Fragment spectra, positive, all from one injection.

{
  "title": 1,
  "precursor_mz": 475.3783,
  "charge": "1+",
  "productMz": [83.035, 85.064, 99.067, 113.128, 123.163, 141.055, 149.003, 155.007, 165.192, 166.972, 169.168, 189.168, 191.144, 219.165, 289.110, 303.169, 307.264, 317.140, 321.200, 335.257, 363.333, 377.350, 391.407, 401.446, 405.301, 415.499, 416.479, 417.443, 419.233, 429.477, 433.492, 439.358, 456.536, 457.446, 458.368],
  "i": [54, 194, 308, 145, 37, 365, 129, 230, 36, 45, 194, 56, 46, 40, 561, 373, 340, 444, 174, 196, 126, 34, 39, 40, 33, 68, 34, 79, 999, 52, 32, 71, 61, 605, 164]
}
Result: Ion formula probably C30H51O4+. This scan alone may not settle the call. Some main peaks are unassigned, so the spectrum may be mixed. Retention 53.1 min.

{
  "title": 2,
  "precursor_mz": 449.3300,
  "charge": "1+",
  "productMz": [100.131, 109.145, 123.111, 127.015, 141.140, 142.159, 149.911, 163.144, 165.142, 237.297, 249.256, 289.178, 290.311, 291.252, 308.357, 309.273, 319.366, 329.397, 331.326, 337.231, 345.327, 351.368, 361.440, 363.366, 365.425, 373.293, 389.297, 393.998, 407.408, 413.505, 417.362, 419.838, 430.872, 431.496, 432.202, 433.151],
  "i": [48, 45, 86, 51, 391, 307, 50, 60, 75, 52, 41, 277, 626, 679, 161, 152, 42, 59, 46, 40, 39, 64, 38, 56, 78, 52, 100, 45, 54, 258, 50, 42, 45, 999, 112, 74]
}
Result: Small ions: 163.144 C7H19N2O2+, 142.159 C9H20N+. Retention 53.7 min.

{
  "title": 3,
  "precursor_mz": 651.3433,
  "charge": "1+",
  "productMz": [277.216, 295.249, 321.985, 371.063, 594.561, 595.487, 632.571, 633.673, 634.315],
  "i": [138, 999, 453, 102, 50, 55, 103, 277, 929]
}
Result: Mass differences fit NH3 to 634.315. Tentative formulas, best first: C30H56N2O9PS+, score 0.29. Retention 53.5 min.

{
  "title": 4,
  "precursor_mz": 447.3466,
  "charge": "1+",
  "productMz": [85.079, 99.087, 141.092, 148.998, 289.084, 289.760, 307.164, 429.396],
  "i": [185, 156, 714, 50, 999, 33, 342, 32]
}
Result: Ion formula probably C28H47O4+. This scan alone may not settle the call. Some main peaks are unassigned, so the spectrum may be mixed. Retention 53.9 min.

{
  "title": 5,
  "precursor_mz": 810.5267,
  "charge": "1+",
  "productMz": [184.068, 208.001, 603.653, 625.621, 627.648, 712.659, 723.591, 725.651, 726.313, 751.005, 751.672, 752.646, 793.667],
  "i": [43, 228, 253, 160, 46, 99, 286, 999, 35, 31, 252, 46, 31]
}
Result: The ion is C42H78NNaO10P+. This scan alone may not settle the call. Some main peaks are unassigned, so the spectrum may be mixed. Retention 53.3 min.

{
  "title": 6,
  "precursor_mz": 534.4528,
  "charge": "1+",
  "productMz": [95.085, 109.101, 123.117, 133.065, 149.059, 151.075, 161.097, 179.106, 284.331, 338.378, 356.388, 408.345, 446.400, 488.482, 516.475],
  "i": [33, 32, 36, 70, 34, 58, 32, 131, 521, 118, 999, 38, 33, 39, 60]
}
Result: Tentative formulas, best first: C33H60NO4+, score 0.58. Assuming C33H60NO4+: main product ions: 356.388 C23H50NO+, 338.378 C23H48N+, 284.331 C19H42N+, 179.106 C11H15O2+, 151.075 C9H11O2+, 133.065 C9H9O+. Retention 54.1 min.

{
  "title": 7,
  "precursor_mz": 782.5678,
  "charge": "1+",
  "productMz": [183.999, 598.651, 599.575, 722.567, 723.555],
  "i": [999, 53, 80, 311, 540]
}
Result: Ion formula probably C44H81NO8P+. Retention 54.6 min.

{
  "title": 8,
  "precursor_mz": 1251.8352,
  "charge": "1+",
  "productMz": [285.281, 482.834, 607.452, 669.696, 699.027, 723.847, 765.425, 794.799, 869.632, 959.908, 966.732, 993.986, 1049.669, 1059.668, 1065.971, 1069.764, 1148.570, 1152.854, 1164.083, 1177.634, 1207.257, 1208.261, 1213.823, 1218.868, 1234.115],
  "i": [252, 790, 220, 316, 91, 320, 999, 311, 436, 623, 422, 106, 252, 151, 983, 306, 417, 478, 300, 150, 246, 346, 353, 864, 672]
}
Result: Ion formula probably C63H112N12NaO12+. Another ion of the same compound would help confirm this. Retention 54.9 min.

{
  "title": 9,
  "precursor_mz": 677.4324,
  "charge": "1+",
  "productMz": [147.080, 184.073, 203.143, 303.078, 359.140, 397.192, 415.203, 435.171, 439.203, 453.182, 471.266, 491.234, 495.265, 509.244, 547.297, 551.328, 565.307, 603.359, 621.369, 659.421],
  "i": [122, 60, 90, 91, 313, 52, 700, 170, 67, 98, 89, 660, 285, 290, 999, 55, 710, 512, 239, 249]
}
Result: Ion formula probably C42H62O5P+. Estimated probability 0.51. Retention 54.0 min.
Assigned peaks: 147.080: C10H11O+; 203.143: C14H19O+; 303.078: C16H16O4P+; 359.140: C20H24O4P+; 397.192: C24H30O3P+; 415.203: C24H32O4P+; 435.171: C26H28O4P+; 439.203: C26H32O4P+; 453.182: C26H30O5P+; 471.266: C28H40O4P+; 491.234: C30H36O4P+; 495.265: C30H40O4P+; 509.244: C30H38O5P+; 547.297: C34H44O4P+; 551.328: C34H48O4P+; 565.307: C34H46O5P+; 603.359: C38H52O4P+; 621.369: C38H54O5P+; 659.421: C42H60O4P+

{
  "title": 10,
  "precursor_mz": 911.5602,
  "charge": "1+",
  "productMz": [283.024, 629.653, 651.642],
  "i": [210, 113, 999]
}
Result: Probably PI 38:3, C47H85O13P, as [M+Na]+. This scan alone may not settle the call. Estimated probability 0.90. Retention 54.5 min.

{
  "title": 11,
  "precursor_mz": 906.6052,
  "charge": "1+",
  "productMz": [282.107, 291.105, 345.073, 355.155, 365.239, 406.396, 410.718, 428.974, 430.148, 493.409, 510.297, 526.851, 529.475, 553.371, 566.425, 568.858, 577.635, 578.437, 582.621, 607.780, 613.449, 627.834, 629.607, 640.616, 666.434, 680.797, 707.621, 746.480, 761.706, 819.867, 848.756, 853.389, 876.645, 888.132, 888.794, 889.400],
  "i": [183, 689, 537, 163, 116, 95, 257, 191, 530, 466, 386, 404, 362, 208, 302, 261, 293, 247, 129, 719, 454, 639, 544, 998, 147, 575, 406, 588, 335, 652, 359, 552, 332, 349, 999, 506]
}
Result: The ion is C47H89NO13P+. Another ion of the same compound would help confirm this. Retention 54.5 min.

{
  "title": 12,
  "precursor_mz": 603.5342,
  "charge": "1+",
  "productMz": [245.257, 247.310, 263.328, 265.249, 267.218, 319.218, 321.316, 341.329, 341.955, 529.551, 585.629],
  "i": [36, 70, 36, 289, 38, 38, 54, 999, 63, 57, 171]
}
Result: The ion is C39H71O4+. This scan alone may not settle the call. Some main peaks are unassigned, so the spectrum may be mixed. Retention 53.3 min.

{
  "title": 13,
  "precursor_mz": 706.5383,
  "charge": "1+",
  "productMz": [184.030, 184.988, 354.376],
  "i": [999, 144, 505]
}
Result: A weak lead: PC 30:0, C38H76NO8P, [M+H]+. Another ion of the same compound would help confirm this. Estimated probability 0.60. Retention 53.6 min.
Assigned peaks: 184.988: C6H4NO4P+•

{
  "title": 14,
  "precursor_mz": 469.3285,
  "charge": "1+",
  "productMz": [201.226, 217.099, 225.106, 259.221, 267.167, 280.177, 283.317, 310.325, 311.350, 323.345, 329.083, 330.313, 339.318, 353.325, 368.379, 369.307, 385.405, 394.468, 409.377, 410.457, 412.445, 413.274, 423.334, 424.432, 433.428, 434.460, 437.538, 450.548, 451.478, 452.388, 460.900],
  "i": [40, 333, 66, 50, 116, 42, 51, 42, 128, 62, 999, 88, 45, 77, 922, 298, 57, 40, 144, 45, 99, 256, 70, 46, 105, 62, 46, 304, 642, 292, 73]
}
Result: Ion formula probably C28H46NaO4+. Another ion of the same compound would help confirm this. Retention 54.0 min.

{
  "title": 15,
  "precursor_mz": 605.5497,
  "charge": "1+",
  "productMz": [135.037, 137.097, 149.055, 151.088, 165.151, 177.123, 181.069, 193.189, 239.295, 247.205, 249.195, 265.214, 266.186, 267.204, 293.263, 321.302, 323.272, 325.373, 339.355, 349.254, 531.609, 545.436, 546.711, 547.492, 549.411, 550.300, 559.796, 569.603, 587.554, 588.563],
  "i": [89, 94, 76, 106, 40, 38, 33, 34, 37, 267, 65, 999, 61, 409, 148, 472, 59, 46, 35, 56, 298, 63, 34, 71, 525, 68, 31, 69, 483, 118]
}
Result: Ion formula probably C39H73O4+. Retention 54.0 min.

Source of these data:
Source: Homo sapiens
MS platform: LTQ Orbitrap Velos
Preparation in this study: MPLEx chloroform/methanol extraction of cells; lipid (organic) phase dried and analysed by reversed-phase LC-MS/MS on LTQ Orbitrap Velos, positive mode, HSS T3 column.
This injection: treatment: mock infection; extract: MPLEx chloroform/methanol, lipid phase; method: lipidomics, positive mode, LC-MS/MS, LTQ Orbitrap Velos; material: primary human airway epithelial cells; time: 48 h
Project: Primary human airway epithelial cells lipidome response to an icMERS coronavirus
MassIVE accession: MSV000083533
